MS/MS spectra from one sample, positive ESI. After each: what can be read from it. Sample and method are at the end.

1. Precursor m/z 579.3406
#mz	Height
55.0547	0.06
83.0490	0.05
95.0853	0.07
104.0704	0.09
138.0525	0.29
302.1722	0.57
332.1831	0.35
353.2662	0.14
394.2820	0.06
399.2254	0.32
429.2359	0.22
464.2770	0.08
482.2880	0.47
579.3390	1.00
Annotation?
By mass alone: 104.0704 C4H10NO2+, 95.0853 C7H11+, 83.0490 C5H7O+, 55.0547 C4H7+. It comes off at 6.3 min.

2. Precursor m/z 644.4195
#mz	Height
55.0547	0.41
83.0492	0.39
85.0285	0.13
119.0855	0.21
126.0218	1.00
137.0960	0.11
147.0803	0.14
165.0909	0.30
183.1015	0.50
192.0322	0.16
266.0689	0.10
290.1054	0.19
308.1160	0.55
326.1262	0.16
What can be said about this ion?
Tentative composition C34H62NO8S+. Another ion of the same compound would help confirm this. It comes off at 6.3 min.
Assigned peaks: m/z 55.0547 C4H7+; m/z 83.0492 C5H7O+; m/z 85.0285 C4H5O2+; m/z 119.0855 C9H11+; m/z 126.0218 C2H8NO3S+; m/z 137.0960 C9H13O+; m/z 147.0803 C10H11O+; m/z 165.0909 C10H13O2+; m/z 183.1015 C10H15O3+; m/z 192.0322 C6H10NO4S+; m/z 266.0689 C9H16NO6S+; m/z 290.1054 C12H20NO5S+; m/z 308.1160 C12H22NO6S+; m/z 326.1262 C12H24NO7S+

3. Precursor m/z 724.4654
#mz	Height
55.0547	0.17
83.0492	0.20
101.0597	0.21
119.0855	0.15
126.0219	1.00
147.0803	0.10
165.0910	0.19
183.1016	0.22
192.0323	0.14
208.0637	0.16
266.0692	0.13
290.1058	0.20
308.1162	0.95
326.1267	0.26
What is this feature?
Tentative formulas, best first: C36H70NO11S+ 0.65. If C36H70NO11S+: assigned ions: 326.1267 C12H24NO7S+, 308.1162 C12H22NO6S+, 290.1058 C12H20NO5S+, 266.0692 C9H16NO6S+, 208.0637 C7H14NO4S+, 192.0323 C6H10NO4S+, 183.1016 C10H15O3+, 165.0910 C10H13O2+, 147.0803 C10H11O+, 119.0855 C9H11+, 101.0597 C5H9O2+, 83.0492 C5H7O+, 55.0547 C4H7+. It comes off at 6.3 min.

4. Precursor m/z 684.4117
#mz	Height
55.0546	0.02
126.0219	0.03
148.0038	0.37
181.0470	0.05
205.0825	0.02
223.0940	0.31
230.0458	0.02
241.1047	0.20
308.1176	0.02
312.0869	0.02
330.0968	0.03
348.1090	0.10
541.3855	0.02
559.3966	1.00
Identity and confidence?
Tentative composition C34H63NNaO9S+. Another ion of the same compound would help confirm this. It comes off at 6.3 min.
Assigned peaks: m/z 181.0470 C7H10NaO4+; m/z 223.0940 C10H16NaO4+; m/z 348.1090 C12H23NNaO7S+; m/z 559.3966 C32H56NaO6+

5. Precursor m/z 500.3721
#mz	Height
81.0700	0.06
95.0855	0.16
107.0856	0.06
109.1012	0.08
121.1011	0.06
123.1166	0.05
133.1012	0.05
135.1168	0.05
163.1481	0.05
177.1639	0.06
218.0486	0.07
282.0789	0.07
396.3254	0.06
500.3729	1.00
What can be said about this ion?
Tentative composition C31H50NO4+. Another ion of the same compound would help confirm this. It comes off at 6.3 min.
Assigned peaks: m/z 81.0700 C6H9+; m/z 95.0855 C7H11+; m/z 107.0856 C8H11+; m/z 109.1012 C8H13+; m/z 163.1481 C12H19+; m/z 177.1639 C13H21+; m/z 396.3254 C27H42NO+; m/z 500.3729 precursor

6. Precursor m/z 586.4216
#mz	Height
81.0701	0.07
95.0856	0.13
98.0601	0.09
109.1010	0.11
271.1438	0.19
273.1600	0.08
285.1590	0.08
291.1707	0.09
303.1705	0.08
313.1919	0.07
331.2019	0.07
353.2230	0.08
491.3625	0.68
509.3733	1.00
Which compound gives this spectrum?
C34H56N3O5+; most likely C34H52N2O5 as [M+NH4]+. No structure assigned. It comes off at 6.3 min.
Assigned peaks: m/z 81.0701 C6H9+; m/z 95.0856 C7H11+; m/z 98.0601 C5H8NO+; m/z 109.1010 C8H13+; m/z 271.1438 C16H19N2O2+; m/z 273.1600 C16H21N2O2+; m/z 285.1590 C17H21N2O2+; m/z 291.1707 C16H23N2O3+; m/z 303.1705 C17H23N2O3+; m/z 313.1919 C19H25N2O2+; m/z 331.2019 C19H27N2O3+; m/z 353.2230 C22H29N2O2+; m/z 491.3625 C32H47N2O2+ (loss of C2H9NO3); m/z 509.3733 C32H49N2O3+ (loss of C2H7NO2)

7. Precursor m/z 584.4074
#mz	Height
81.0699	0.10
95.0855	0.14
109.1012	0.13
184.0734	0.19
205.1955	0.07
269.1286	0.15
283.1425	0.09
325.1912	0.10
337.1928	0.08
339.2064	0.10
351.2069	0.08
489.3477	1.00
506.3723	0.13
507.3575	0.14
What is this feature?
By mass alone: 109.1012 C8H13+, 95.0855 C7H11+, 81.0699 C6H9+. It comes off at 6.3 min.

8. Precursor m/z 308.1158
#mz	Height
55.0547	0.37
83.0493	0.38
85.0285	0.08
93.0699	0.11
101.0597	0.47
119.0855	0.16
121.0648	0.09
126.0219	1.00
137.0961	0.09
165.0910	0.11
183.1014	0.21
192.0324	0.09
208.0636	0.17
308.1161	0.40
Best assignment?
Tentative composition C12H22NO6S+. It comes off at 6.4 min.
Assigned peaks: m/z 55.0547 C4H7+; m/z 83.0493 C5H7O+; m/z 85.0285 C4H5O2+; m/z 93.0699 C7H9+; m/z 101.0597 C5H9O2+; m/z 119.0855 C9H11+; m/z 121.0648 C8H9O+; m/z 126.0219 C2H8NO3S+; m/z 137.0961 C9H13O+; m/z 165.0910 C10H13O2+; m/z 183.1014 C10H15O3+; m/z 192.0324 C6H10NO4S+; m/z 208.0636 C7H14NO4S+; m/z 308.1161 precursor

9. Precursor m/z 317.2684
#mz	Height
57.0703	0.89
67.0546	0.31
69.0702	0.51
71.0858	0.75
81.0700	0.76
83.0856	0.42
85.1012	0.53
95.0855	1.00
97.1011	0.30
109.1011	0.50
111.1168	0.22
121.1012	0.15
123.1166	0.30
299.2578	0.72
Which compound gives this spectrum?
Tentatively the lipid MG 15:0 (C18H36O4, [M+H]+). It comes off at 6.4 min.
Assigned peaks: m/z 57.0703 C4H9+; m/z 67.0546 C5H7+; m/z 69.0702 C5H9+; m/z 71.0858 C5H11+; m/z 81.0700 C6H9+; m/z 83.0856 C6H11+; m/z 85.1012 C6H13+; m/z 95.0855 C7H11+; m/z 97.1011 C7H13+; m/z 109.1011 C8H13+; m/z 111.1168 C8H15+; m/z 299.2578 C18H35O3+ (loss of H2O)

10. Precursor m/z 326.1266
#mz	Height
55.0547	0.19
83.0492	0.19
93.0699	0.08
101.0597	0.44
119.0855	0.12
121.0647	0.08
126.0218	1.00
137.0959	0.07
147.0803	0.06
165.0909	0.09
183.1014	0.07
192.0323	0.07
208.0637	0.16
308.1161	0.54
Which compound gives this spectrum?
C12H24NO7S+; most likely C12H23NO7S as [M+H]+. No structure assigned. It comes off at 6.4 min.
Assigned peaks: m/z 55.0547 C4H7+; m/z 83.0492 C5H7O+; m/z 93.0699 C7H9+; m/z 101.0597 C5H9O2+; m/z 119.0855 C9H11+; m/z 121.0647 C8H9O+; m/z 126.0218 C2H8NO3S+; m/z 137.0959 C9H13O+; m/z 147.0803 C10H11O+; m/z 165.0909 C10H13O2+; m/z 183.1014 C10H15O3+; m/z 192.0323 C6H10NO4S+; m/z 208.0637 C7H14NO4S+; m/z 308.1161 C12H22NO6S+ (loss of H2O)

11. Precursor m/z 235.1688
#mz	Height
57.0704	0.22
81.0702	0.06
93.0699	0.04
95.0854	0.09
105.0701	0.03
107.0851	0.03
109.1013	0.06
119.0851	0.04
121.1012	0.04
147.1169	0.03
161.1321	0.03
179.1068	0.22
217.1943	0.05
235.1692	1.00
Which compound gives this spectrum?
[M+H]+ of C15H22O2, probably 3,5-Ditert-butyl-4-hydroxybenzaldehyde, CC(C)(C)c1cc(C=O)cc(C(C)(C)C)c1O. It comes off at 6.4 min.
Assigned peaks: m/z 57.0704 C4H9+ from *C(C)(C)C; m/z 81.0702 C6H9+; m/z 93.0699 C7H9+; m/z 95.0854 C7H11+; m/z 105.0701 C8H9+; m/z 107.0851 C8H11+; m/z 109.1013 C8H13+; m/z 119.0851 C9H11+; m/z 147.1169 C11H15+ (loss of C4H8O2); m/z 161.1321 C12H17+ (loss of C3H6O2); m/z 179.1068 C11H15O2+ from *c1cc(C=O)cc(C(C)(C)C)c1O; m/z 235.1692 precursor
Ranked candidates for C15H22O2 [M+H]+: 3,5-Ditert-butyl-4-hydroxybenzaldehyde, CC(C)(C)c1cc(C=O)cc(C(C)(C)C)c1O, p=78%; 3,5-Di-tert-butylsalicylaldehyde, CC(C)(C)c1cc(C=O)c(O)c(C(C)(C)C)c1, p=9%; other, p=13%

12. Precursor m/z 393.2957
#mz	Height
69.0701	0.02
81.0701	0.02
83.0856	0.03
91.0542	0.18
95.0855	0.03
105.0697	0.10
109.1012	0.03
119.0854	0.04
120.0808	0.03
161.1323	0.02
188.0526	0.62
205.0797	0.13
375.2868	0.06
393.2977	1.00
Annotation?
By mass alone: 120.0808 C8H10N+, 119.0854 C9H11+, 105.0697 C8H9+, 95.0855 C7H11+, 91.0542 C7H7+. Often a marker: 91.0542 (benzyl or tropylium); isomers are possible. It comes off at 6.4 min.

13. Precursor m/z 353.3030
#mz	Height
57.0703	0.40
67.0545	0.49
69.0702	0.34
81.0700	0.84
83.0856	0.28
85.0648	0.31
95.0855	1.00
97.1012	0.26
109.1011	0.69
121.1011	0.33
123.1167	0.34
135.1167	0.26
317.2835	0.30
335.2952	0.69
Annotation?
By mass alone: 109.1011 C8H13+, 97.1012 C7H13+, 95.0855 C7H11+, 85.0648 C5H9O+, 83.0856 C6H11+, 81.0700 C6H9+, 69.0702 C5H9+, 67.0545 C5H7+. It comes off at 6.4 min.

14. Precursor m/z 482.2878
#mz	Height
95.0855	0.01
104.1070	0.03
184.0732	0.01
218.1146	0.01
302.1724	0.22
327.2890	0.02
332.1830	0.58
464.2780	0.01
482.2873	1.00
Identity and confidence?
C22H45NO8P+; most likely C22H44NO8P as [M+H]+. No structure assigned. This scan alone may not settle the call. It comes off at 6.4 min.
Assigned peaks: m/z 104.1070 C5H14NO+; m/z 302.1724 C11H29NO6P+; m/z 332.1830 C12H31NO7P+; m/z 482.2873 precursor

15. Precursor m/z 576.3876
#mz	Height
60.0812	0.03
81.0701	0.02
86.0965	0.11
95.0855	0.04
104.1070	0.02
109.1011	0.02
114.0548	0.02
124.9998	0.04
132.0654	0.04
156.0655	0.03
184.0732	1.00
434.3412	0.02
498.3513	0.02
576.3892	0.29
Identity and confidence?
By mass alone: 86.0965 C5H12N+. Tentative formulas, best first: C33H54NO7+ 0.14. It comes off at 6.4 min.

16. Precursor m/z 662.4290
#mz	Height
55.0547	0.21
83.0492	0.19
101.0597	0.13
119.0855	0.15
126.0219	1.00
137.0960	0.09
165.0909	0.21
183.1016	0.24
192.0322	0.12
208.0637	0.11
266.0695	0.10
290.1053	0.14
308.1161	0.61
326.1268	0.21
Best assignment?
Tentative composition C34H64NO9S+. It comes off at 6.5 min.
Assigned peaks: m/z 55.0547 C4H7+; m/z 83.0492 C5H7O+; m/z 101.0597 C5H9O2+; m/z 119.0855 C9H11+; m/z 126.0219 C2H8NO3S+; m/z 137.0960 C9H13O+; m/z 165.0909 C10H13O2+; m/z 183.1016 C10H15O3+; m/z 192.0322 C6H10NO4S+; m/z 208.0637 C7H14NO4S+; m/z 266.0695 C9H16NO6S+; m/z 290.1053 C12H20NO5S+; m/z 308.1161 C12H22NO6S+; m/z 326.1268 C12H24NO7S+

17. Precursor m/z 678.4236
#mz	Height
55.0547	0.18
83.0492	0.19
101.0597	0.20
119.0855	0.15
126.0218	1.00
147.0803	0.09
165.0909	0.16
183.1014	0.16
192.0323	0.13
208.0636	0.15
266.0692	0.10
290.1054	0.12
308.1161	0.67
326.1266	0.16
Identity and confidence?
Tentative composition C34H64NO10S+. It comes off at 6.5 min.
Assigned peaks: m/z 55.0547 C4H7+; m/z 83.0492 C5H7O+; m/z 101.0597 C5H9O2+; m/z 119.0855 C9H11+; m/z 126.0218 C2H8NO3S+; m/z 147.0803 C10H11O+; m/z 165.0909 C10H13O2+; m/z 183.1014 C10H15O3+; m/z 192.0323 C6H10NO4S+; m/z 208.0636 C7H14NO4S+; m/z 266.0692 C9H16NO6S+; m/z 290.1054 C12H20NO5S+; m/z 308.1161 C12H22NO6S+; m/z 326.1266 C12H24NO7S+

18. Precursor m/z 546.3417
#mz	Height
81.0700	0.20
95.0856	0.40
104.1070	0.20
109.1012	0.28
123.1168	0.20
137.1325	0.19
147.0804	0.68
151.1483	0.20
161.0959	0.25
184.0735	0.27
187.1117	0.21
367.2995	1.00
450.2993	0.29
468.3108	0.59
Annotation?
C31H48NO7+; most likely C31H47NO7 as [M+H]+. No structure assigned. It comes off at 6.5 min.
Assigned peaks: m/z 81.0700 C6H9+; m/z 95.0856 C7H11+; m/z 104.1070 C5H14NO+; m/z 109.1012 C8H13+; m/z 137.1325 C10H17+; m/z 147.0804 C10H11O+; m/z 151.1483 C11H19+; m/z 161.0959 C11H13O+; m/z 184.0735 C9H12O4+•; m/z 187.1117 C13H15O+; m/z 367.2995 C26H39O+; m/z 450.2993 C29H40NO3+ (loss of C2H8O4); m/z 468.3108 C29H42NO4+ (loss of C2H6O3)

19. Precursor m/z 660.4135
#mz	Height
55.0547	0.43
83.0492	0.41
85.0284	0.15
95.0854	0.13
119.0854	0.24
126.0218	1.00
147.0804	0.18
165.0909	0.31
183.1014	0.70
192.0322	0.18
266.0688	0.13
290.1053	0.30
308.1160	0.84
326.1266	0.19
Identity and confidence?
By mass alone: 165.0909 C10H13O2+, 119.0854 C9H11+, 95.0854 C7H11+, 85.0284 C4H5O2+, 83.0492 C5H7O+. Tentative formulas, best first: C34H62NO9S+ 0.10. It comes off at 6.5 min.

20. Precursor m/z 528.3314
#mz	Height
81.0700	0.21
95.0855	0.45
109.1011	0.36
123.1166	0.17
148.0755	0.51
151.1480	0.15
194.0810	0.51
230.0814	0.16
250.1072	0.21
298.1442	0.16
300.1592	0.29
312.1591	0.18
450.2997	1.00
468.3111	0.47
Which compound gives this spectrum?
C31H46NO6+; most likely C31H45NO6 as [M+H]+. No structure assigned. It comes off at 6.5 min.
Assigned peaks: m/z 81.0700 C6H9+; m/z 95.0855 C7H11+; m/z 109.1011 C8H13+; m/z 148.0755 C9H10NO+; m/z 151.1480 C11H19+; m/z 194.0810 C10H12NO3+; m/z 230.0814 C13H12NO3+; m/z 250.1072 C13H16NO4+; m/z 298.1442 C18H20NO3+; m/z 300.1592 C18H22NO3+; m/z 312.1591 C19H22NO3+; m/z 450.2997 C29H40NO3+ (loss of C2H6O3); m/z 468.3111 C29H42NO4+ (loss of C2H4O2)

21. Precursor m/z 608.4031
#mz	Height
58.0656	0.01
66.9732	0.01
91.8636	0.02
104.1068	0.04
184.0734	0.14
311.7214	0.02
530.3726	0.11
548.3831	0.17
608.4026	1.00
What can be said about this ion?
Precursor loses C2H4O2 to 548.3831. By mass alone: 104.1068 C5H14NO+, 58.0656 C3H8N+. Often a marker: 104.1068 (choline); isomers are possible. It comes off at 6.5 min.

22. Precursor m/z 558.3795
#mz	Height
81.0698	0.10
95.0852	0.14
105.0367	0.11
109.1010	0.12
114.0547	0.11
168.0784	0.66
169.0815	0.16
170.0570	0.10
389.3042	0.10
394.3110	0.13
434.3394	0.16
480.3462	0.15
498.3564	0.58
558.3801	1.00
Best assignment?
Tentative composition C33H52NO6+. Another ion of the same compound would help confirm this. It comes off at 6.6 min.
Assigned peaks: m/z 81.0698 C6H9+; m/z 95.0852 C7H11+; m/z 109.1010 C8H13+; m/z 114.0547 C5H8NO2+; m/z 168.0784 C9H12O3+•; m/z 170.0570 C8H10O4+•; m/z 389.3042 C25H41O3+; m/z 394.3110 C27H40NO+; m/z 434.3394 C27H46O4+•; m/z 480.3462 C31H46NO3+ (loss of C2H6O3); m/z 498.3564 C31H48NO4+ (loss of C2H4O2); m/z 558.3801 precursor

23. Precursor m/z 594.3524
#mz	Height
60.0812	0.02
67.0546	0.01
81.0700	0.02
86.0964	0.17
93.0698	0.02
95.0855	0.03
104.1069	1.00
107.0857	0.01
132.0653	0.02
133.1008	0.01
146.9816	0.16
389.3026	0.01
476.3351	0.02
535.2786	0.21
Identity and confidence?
Tentatively the lipid LPC 22:4 (C30H54NO7P, [M+Na]+). It comes off at 6.6 min.
Assigned peaks: m/z 86.0964 C5H12N+; m/z 104.1069 C5H14NO+; m/z 146.9816 C2H5NaO4P+; m/z 535.2786 C27H45NaO7P+ (loss of C3H9N)

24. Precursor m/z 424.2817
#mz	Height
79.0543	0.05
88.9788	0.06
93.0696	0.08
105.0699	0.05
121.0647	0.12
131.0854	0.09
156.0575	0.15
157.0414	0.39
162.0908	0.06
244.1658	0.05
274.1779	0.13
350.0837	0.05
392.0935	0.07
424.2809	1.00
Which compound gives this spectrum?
C25H39NNaO3+; most likely C25H39NO3 as [M+Na]+. No structure assigned. Another ion of the same compound would help confirm this. It comes off at 6.6 min.
Assigned peaks: m/z 79.0543 C6H7+; m/z 93.0696 C7H9+; m/z 105.0699 C8H9+; m/z 121.0647 C8H9O+; m/z 131.0854 C10H11+; m/z 156.0575 C11H8O+•; m/z 162.0908 C10H12NO+; m/z 274.1779 C15H25NNaO2+; m/z 424.2809 precursor

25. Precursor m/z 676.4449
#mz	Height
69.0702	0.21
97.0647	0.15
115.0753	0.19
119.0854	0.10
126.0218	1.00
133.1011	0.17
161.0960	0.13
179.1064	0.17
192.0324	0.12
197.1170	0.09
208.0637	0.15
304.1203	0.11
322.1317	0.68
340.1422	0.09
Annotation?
Tentative formulas, best first: C35H66NO9S+ 0.82. If C35H66NO9S+: fragments: 340.1422 C13H26NO7S+, 322.1317 C13H24NO6S+, 304.1203 C13H22NO5S+, 208.0637 C7H14NO4S+, 197.1170 C11H17O3+, 192.0324 C6H10NO4S+, 179.1064 C11H15O2+, 161.0960 C11H13O+, 126.0218 C2H8NO3S+, 119.0854 C9H11+, 115.0753 C6H11O2+, 97.0647 C6H9O+, 69.0702 C5H9+. It comes off at 6.6 min.

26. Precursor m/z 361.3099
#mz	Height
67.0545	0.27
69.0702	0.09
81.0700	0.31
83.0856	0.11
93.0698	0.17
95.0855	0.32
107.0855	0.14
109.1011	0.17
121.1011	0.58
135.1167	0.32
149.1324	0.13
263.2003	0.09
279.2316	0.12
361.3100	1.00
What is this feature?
Tentatively the lipid FA 24:3;O (C24H42O3, [M+H-H2O]+). It comes off at 6.6 min.
Assigned peaks: m/z 67.0545 C5H7+; m/z 69.0702 C5H9+; m/z 81.0700 C6H9+; m/z 83.0856 C6H11+; m/z 93.0698 C7H9+; m/z 95.0855 C7H11+; m/z 107.0855 C8H11+; m/z 109.1011 C8H13+; m/z 149.1324 C11H17+; m/z 263.2003 C17H27O2+ (loss of C7H14); m/z 279.2316 C18H31O2+ (loss of C6H10); m/z 361.3100 precursor

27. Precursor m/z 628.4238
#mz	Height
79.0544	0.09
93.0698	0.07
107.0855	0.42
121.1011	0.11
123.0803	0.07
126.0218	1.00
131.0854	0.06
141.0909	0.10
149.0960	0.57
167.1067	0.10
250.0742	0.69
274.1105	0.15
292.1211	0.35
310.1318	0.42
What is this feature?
Tentative formulas, best first: C34H62NO7S+ 0.83. If C34H62NO7S+: fragment formulas: 310.1318 C12H24NO6S+, 292.1211 C12H22NO5S+, 274.1105 C12H20NO4S+, 250.0742 C9H16NO5S+, 167.1067 C10H15O2+, 149.0960 C10H13O+, 141.0909 C8H13O2+, 131.0854 C10H11+, 126.0218 C2H8NO3S+, 123.0803 C8H11O+, 107.0855 C8H11+, 93.0698 C7H9+, 79.0544 C6H7+. It comes off at 6.6 min.

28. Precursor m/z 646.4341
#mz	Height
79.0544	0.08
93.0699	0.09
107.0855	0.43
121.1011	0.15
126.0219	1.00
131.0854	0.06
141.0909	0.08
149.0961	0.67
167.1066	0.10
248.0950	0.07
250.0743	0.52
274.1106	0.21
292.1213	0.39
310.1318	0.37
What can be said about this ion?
By mass alone: 167.1066 C10H15O2+, 149.0961 C10H13O+, 141.0909 C8H13O2+, 131.0854 C10H11+, 107.0855 C8H11+, 93.0699 C7H9+, 79.0544 C6H7+. Tentative formulas, best first: C34H64NO8S+ 0.14. It comes off at 6.6 min.

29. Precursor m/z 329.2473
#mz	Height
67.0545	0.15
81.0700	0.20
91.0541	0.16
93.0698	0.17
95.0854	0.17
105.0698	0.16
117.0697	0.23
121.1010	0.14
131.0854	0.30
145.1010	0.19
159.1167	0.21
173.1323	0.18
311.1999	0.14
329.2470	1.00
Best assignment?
Likely the lipid FA 22:5;O (C22H34O3, [M+H-H2O]+). It comes off at 6.7 min.
Assigned peaks: m/z 67.0545 C5H7+; m/z 81.0700 C6H9+; m/z 91.0541 C7H7+; m/z 93.0698 C7H9+; m/z 95.0854 C7H11+; m/z 105.0698 C8H9+; m/z 117.0697 C9H9+; m/z 131.0854 C10H11+; m/z 145.1010 C11H13+; m/z 159.1167 C12H15+; m/z 173.1323 C13H17+; m/z 329.2470 precursor

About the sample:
Source given for the study: environmental samples
MS platform: Q Exactive
Preparation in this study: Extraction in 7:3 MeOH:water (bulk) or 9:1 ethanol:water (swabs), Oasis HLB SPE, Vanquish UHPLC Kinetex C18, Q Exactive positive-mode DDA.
Method: C18 reversed-phase, positive mode, Q Exactive DDA
Title: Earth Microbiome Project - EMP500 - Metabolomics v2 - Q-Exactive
